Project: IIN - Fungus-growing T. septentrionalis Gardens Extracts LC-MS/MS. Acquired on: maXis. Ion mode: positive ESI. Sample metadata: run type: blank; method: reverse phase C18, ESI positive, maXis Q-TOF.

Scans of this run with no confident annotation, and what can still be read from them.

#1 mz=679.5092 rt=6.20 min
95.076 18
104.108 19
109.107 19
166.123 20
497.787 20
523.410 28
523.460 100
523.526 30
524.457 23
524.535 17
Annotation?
Tentatively the lipid PE 31:0 (C36H72NO8P, [M+H]+). What was isolated is the M+1 isotope of that ion. Confidence 0.52.

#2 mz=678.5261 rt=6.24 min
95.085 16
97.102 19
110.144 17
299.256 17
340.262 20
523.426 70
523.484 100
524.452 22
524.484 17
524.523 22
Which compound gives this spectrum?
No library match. No formula scored well. Fragments with one fitting formula: 97.102 C7H13+.

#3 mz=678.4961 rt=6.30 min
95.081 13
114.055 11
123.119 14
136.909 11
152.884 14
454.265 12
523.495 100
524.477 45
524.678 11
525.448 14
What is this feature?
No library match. No formula scored well. Fragments with one fitting formula: 114.055 C5H8NO2+.
